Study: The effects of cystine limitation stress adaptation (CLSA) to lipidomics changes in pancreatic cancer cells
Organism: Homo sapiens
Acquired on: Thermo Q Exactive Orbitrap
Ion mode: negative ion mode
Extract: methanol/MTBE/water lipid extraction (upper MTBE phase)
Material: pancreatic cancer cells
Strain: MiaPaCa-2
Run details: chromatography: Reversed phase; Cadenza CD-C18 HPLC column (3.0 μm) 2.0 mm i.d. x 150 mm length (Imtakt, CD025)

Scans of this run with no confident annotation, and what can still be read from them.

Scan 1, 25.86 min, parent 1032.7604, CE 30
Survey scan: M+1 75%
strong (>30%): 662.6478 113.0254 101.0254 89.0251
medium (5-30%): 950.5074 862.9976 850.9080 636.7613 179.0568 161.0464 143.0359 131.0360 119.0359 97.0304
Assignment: By mass alone: 89.0251 C3H5O3-. No formula scored well. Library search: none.

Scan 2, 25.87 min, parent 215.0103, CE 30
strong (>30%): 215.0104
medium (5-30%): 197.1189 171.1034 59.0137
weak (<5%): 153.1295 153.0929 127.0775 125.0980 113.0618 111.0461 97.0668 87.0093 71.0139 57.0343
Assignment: By mass alone: 87.0093 C3H3O3-, 71.0139 C3H3O2-, 59.0137 C2H3O2-, 57.0343 C3H5O-. No formula scored well. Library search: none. The spectrum may be mixed.

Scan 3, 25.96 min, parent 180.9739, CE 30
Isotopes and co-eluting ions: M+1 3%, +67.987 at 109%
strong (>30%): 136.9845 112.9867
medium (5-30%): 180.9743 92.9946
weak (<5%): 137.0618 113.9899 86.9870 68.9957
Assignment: Reads as inorganic or metal-containing ion.

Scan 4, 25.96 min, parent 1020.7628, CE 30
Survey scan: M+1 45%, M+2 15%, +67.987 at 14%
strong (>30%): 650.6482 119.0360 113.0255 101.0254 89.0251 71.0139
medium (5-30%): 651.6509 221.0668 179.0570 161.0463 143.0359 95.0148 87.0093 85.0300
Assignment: By mass alone: 89.0251 C3H5O3-, 87.0093 C3H3O3-, 85.0300 C4H5O2-, 71.0139 C3H3O2-. No formula scored well. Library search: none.

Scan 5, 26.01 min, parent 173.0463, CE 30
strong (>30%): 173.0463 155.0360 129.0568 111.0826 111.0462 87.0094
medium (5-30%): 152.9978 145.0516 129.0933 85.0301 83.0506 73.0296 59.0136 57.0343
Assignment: The ion is C7H9O5-. The spectrum may be mixed.
Peak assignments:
  m/z 57.0343 C3H5O- (C4H4O4 lost)
  m/z 59.0136 C2H3O2- (C5H6O3 lost)
  m/z 73.0296 C3H5O2- (C4H4O3 lost)
  m/z 83.0506 C5H7O- (C2H2O4 lost)
  m/z 85.0301 C4H5O2- (C3H4O3 lost)
  m/z 87.0094 C3H3O3- (C4H6O2 lost)
  m/z 111.0462 C6H7O2- (CH2O3 lost)
  m/z 129.0568 C6H9O3- (CO2 lost)
  m/z 145.0516 C6H9O4- (CO lost)
  m/z 155.0360 C7H7O4- (H2O lost)
  m/z 173.0463 C7H9O5- (precursor)

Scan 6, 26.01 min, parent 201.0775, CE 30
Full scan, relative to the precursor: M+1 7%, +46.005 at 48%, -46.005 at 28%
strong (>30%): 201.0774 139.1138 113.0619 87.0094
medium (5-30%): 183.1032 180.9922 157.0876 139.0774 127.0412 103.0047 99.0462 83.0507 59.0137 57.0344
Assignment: Best ion formula, uncertain: C9H13O5-.
Peak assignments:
  m/z 57.0344 C3H5O- (C6H8O4 lost)
  m/z 59.0137 C2H3O2- (C7H10O3 lost)
  m/z 83.0507 C5H7O- (C4H6O4 lost)
  m/z 87.0094 C3H3O3- (C6H10O2 lost)
  m/z 99.0462 C5H7O2- (C4H6O3 lost)
  m/z 103.0047 C3H3O4- (C6H10O lost)
  m/z 127.0412 C6H7O3- (C3H6O2 lost)
  m/z 139.0774 C8H11O2- (CH2O3 lost)
  m/z 157.0876 C8H13O3- (CO2 lost)
  m/z 201.0774 C9H13O5- (precursor)

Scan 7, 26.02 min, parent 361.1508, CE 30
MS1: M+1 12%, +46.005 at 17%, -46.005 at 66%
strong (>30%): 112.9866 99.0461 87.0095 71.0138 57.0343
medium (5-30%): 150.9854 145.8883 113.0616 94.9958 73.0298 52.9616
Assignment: By mass alone: 113.0616 C6H9O2-, 87.0095 C3H3O3-, 73.0298 C3H5O2-, 71.0138 C3H3O2-, 57.0343 C3H5O-. No formula scored well. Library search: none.

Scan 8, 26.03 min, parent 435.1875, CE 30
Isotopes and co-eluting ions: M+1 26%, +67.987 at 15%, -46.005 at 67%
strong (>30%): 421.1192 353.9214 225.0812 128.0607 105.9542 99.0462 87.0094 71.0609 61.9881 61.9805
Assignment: Best ion formula, uncertain: C19H31O11-. This ion alone may not settle the call. Much of the strong signal is not assigned to this ion.

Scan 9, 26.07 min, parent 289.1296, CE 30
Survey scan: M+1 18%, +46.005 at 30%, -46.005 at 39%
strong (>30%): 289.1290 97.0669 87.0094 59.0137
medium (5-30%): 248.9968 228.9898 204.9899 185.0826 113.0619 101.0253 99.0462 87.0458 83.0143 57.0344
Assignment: Best ion formula, uncertain: C13H21O7-.
Peak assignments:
  m/z 57.0344 C3H5O-
  m/z 59.0137 C2H3O2-
  m/z 83.0143 C4H3O2-
  m/z 87.0094 C3H3O3-
  m/z 87.0458 C4H7O2-
  m/z 97.0669 C6H9O- (C7H12O6 lost)
  m/z 99.0462 C5H7O2- (C8H14O5 lost)
  m/z 101.0253 C4H5O3- (C9H16O4 lost)
  m/z 185.0826 C9H13O4- (C4H8O3 lost)
  m/z 289.1290 C13H21O7- (precursor)

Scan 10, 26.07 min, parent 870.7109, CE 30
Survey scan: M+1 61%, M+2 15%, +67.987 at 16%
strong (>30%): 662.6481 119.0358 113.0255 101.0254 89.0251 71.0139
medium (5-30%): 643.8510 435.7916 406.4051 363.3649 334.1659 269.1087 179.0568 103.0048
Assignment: By mass alone: 89.0251 C3H5O3-, 71.0139 C3H3O2-. No formula scored well. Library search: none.

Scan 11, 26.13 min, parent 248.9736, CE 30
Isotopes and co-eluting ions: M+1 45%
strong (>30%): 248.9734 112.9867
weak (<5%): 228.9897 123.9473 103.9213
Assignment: Reads as inorganic or metal-containing ion.

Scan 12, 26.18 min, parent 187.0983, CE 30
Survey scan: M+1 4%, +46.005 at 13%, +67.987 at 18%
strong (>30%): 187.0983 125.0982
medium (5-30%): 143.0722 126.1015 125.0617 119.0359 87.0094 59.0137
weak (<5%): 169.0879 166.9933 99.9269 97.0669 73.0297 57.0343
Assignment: Likely formula C9H16O4 ([M-H]-, ion C9H15O4-).
Ranked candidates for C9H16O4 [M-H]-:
  Azelaic acid, O=C(O)CCCCCCCC(=O)O, p=0.17
  Aspinonene, CC(O)C=CC(O)(CO)C1OC1C, p=0.04
  not listed, p=0.79
Peak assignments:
  m/z 59.0137 C2H3O2- (C7H12O2 lost)
  m/z 87.0094 C3H3O3- (C6H12O lost)
  m/z 119.0359 C4H7O4- (C5H8 lost)
  m/z 125.0617 C7H9O2- (C2H6O2 lost)
  m/z 125.0982 C8H13O- (CH2O3 lost)
  m/z 143.0722 C7H11O3- (C2H4O lost)
  m/z 187.0983 C9H15O4- (precursor)

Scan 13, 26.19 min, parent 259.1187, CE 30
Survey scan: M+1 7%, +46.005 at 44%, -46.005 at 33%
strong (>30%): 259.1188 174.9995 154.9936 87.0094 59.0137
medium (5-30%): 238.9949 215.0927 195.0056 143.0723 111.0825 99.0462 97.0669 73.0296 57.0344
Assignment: Best ion formula, uncertain: C12H19O6-.
Peak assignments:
  m/z 57.0344 C3H5O-
  m/z 59.0137 C2H3O2-
  m/z 73.0296 C3H5O2- (C9H14O4 lost)
  m/z 87.0094 C3H3O3- (C9H16O3 lost)
  m/z 97.0669 C6H9O- (C6H10O5 lost)
  m/z 99.0462 C5H7O2- (C7H12O4 lost)
  m/z 111.0825 C7H11O- (C5H8O5 lost)
  m/z 143.0723 C7H11O3- (C5H8O3 lost)
  m/z 215.0927 C10H15O5- (C2H4O lost)
  m/z 259.1188 C12H19O6- (precursor)

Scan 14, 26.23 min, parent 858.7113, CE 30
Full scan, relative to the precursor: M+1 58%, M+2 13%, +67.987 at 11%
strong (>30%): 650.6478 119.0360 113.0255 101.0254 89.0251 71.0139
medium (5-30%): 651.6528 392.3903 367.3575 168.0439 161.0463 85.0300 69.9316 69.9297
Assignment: By mass alone: 89.0251 C3H5O3-, 85.0300 C4H5O2-, 71.0139 C3H3O2-. No formula scored well. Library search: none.

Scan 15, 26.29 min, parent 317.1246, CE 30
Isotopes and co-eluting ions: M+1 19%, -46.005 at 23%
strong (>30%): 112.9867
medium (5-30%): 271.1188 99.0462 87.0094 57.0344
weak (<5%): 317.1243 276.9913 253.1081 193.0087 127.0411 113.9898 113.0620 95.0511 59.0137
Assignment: Best ion formula, uncertain: C14H21O8-. This ion alone may not settle the call.

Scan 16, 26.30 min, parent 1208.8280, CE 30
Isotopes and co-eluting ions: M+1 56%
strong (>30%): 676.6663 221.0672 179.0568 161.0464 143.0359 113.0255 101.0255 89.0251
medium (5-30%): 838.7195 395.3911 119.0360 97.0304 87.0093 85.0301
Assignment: Tentatively CCCCCCCCCCCCCC=CC(O)C(COC1OC(COC2OC(CO)C(OC3OC(CO)C(O)C(O)C3O)C(O)C2O)C(O)C(O)C1O)NC(=O)CCCCCCCCCCCCCCCCCCCCCCCCC or a related isomer (C62H117NO18, [M+HCOO]-). Likely class: Sphingolipids.
Ranked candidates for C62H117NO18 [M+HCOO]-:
  CCCCCCCCCCCCCC=CC(O)C(COC1OC(COC2OC(CO)C(OC3OC(CO)C(O)C(O)C3O)C(O)C2O)C(O)C(O)C1O)NC(=O)CCCCCCCCCCCCCCCCCCCCCCCCC, p=0.08
  Gb3Cer d18:0/26:1, CCCCCCCCC=CCCCCCCCCCCCCCCCC(=O)NC(COC1OC(CO)C(OC2OC(CO)C(OC3OC(CO)C(O)C(O)C3O)C(O)C2O)C(O)C1O)C(O)CCCCCCCCCCCCCCC, p=0.06
  iGb3Cer d18:1/26:0, CCCCCCCCCCCCCC=CC(O)C(COC1OC(CO)C(OC2OC(CO)C(O)C(OC3OC(CO)C(O)C(O)C3O)C2O)C(O)C1O)NC(=O)CCCCCCCCCCCCCCCCCCCCCCCCC, p=0.05
  not listed, p=0.81
Peak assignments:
  m/z 85.0301 C4H5O2-
  m/z 87.0093 C3H3O3-
  m/z 89.0251 C3H5O3-
  m/z 97.0304 C5H5O2-
  m/z 101.0255 C4H5O3-
  m/z 113.0255 C5H5O3-
  m/z 119.0360 C4H7O4-
  m/z 143.0359 C6H7O4-
  m/z 161.0464 C6H9O5-
  m/z 179.0568 C6H11O6-
  m/z 221.0672 C8H13O7-
  m/z 395.3911 C26H51O2-

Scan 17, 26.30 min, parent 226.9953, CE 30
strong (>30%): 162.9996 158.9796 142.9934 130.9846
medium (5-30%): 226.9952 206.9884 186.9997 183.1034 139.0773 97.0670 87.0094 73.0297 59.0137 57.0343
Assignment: The ion is C5H2F7O2-. The spectrum may be mixed.

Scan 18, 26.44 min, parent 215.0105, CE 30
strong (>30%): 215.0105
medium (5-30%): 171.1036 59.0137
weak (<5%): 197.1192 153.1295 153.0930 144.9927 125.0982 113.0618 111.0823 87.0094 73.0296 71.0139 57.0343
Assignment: By mass alone: 87.0094 C3H3O3-, 73.0296 C3H5O2-, 71.0139 C3H3O2-, 59.0137 C2H3O2-, 57.0343 C3H5O-. No formula scored well. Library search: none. The spectrum may be mixed.

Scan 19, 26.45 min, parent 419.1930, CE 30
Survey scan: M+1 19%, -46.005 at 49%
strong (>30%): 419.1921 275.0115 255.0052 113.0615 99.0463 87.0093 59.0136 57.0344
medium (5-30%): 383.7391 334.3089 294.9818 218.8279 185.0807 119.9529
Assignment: Best ion formula, uncertain: C19H31O10-.

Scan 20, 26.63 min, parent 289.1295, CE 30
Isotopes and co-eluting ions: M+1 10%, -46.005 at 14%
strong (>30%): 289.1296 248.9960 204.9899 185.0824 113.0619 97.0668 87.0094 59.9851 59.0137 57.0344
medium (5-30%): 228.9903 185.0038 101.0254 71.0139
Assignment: Best ion formula, uncertain: C13H21O7-.
Peak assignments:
  m/z 57.0344 C3H5O-
  m/z 59.0137 C2H3O2-
  m/z 71.0139 C3H3O2-
  m/z 87.0094 C3H3O3-
  m/z 97.0668 C6H9O- (C7H12O6 lost)
  m/z 101.0254 C4H5O3- (C9H16O4 lost)
  m/z 185.0824 C9H13O4- (C4H8O3 lost)
  m/z 289.1296 C13H21O7- (precursor)

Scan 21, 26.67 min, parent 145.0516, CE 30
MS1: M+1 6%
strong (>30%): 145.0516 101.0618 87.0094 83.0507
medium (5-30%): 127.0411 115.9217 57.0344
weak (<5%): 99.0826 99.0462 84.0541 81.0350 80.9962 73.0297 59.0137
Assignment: Best ion formula, uncertain: C6H9O4-.
Peak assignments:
  m/z 57.0344 C3H5O- (C3H4O3 lost)
  m/z 83.0507 C5H7O- (CH2O3 lost)
  m/z 87.0094 C3H3O3- (C3H6O lost)
  m/z 101.0618 C5H9O2- (CO2 lost)
  m/z 127.0411 C6H7O3- (H2O lost)
  m/z 145.0516 C6H9O4- (precursor)

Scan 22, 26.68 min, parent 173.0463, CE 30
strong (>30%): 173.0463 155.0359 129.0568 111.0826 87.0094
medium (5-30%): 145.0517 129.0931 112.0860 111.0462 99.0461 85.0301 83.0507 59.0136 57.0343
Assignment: The ion is C7H9O5-. The spectrum may be mixed.
Peak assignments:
  m/z 57.0343 C3H5O- (C4H4O4 lost)
  m/z 59.0136 C2H3O2- (C5H6O3 lost)
  m/z 83.0507 C5H7O- (C2H2O4 lost)
  m/z 85.0301 C4H5O2- (C3H4O3 lost)
  m/z 87.0094 C3H3O3- (C4H6O2 lost)
  m/z 99.0461 C5H7O2- (C2H2O3 lost)
  m/z 111.0462 C6H7O2- (CH2O3 lost)
  m/z 129.0568 C6H9O3- (CO2 lost)
  m/z 145.0517 C6H9O4- (CO lost)
  m/z 155.0359 C7H7O4- (H2O lost)
  m/z 173.0463 C7H9O5- (precursor)

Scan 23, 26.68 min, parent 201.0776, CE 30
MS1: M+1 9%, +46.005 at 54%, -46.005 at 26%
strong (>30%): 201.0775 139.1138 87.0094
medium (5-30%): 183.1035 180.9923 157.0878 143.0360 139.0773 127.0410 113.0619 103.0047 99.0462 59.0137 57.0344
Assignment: Best ion formula, uncertain: C9H13O5-.
Peak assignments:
  m/z 57.0344 C3H5O- (C6H8O4 lost)
  m/z 59.0137 C2H3O2- (C7H10O3 lost)
  m/z 87.0094 C3H3O3- (C6H10O2 lost)
  m/z 99.0462 C5H7O2- (C4H6O3 lost)
  m/z 103.0047 C3H3O4- (C6H10O lost)
  m/z 113.0619 C6H9O2- (C3H4O3 lost)
  m/z 127.0410 C6H7O3- (C3H6O2 lost)
  m/z 139.0773 C8H11O2- (CH2O3 lost)
  m/z 143.0360 C6H7O4- (C3H6O lost)
  m/z 157.0878 C8H13O3- (CO2 lost)
  m/z 201.0775 C9H13O5- (precursor)

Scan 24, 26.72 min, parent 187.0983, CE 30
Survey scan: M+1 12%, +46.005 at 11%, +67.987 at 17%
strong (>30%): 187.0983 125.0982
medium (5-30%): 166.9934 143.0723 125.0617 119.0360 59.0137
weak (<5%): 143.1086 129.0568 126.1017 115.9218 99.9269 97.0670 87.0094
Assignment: Best ion formula, uncertain: C9H15O4-. This spectrum alone may not be enough to confirm it.
Peak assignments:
  m/z 59.0137 C2H3O2- (C7H12O2 lost)
  m/z 87.0094 C3H3O3- (C6H12O lost)
  m/z 119.0360 C4H7O4- (C5H8 lost)
  m/z 125.0617 C7H9O2- (C2H6O2 lost)
  m/z 125.0982 C8H13O- (CH2O3 lost)
  m/z 129.0568 C6H9O3- (C3H6O lost)
  m/z 143.0723 C7H11O3- (C2H4O lost)
  m/z 143.1086 C8H15O2- (CO2 lost)
  m/z 187.0983 C9H15O4- (precursor)

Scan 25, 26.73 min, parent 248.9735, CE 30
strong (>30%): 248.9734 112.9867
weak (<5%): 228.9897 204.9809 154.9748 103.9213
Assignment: Reads as inorganic or metal-containing ion. The spectrum may be mixed.

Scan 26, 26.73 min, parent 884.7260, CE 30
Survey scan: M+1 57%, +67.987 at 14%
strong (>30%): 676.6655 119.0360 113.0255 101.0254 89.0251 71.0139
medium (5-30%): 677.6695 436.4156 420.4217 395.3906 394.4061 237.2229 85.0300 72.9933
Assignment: By mass alone: 89.0251 C3H5O3-, 85.0300 C4H5O2-, 72.9933 C2HO3-, 71.0139 C3H3O2-. No formula scored well. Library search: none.

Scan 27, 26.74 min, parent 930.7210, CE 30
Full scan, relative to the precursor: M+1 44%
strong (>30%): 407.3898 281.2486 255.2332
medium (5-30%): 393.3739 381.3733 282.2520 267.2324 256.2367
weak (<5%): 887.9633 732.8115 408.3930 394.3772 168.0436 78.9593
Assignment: Likely formula C51H100NO8P ([M+HCOO]-, ion C52H101NO10P-). This scan alone may not settle the call.
Peak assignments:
  m/z 78.9593 O3P-
  m/z 168.0436 C4H11NO4P-
  m/z 255.2332 C16H31O2-
  m/z 267.2324 C17H31O2-
  m/z 281.2486 C18H33O2-
  m/z 381.3733 C25H49O2-
  m/z 393.3739 C26H49O2-
  m/z 407.3898 C27H51O2-

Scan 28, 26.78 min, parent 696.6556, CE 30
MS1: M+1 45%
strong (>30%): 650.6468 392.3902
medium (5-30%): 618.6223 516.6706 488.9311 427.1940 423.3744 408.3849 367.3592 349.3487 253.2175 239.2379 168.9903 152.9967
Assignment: Tentatively the lipid Cer 42:0;O2 (C42H85NO3, [M+HCOO]-).
Peak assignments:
  m/z 239.2379 C16H31O-
  m/z 253.2175 C16H29O2-
  m/z 349.3487 C24H45O-
  m/z 367.3592 C24H47O2-
  m/z 392.3902 C26H50NO-
  m/z 408.3849 C26H50NO2-
  m/z 618.6223 C41H80NO2- (C2H6O3 lost)
  m/z 650.6468 C42H84NO3- (CH2O2 lost)

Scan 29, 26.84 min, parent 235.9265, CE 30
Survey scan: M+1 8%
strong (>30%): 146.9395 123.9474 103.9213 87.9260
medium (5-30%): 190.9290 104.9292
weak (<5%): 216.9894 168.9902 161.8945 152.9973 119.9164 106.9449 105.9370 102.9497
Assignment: Reads as inorganic or metal-containing ion.
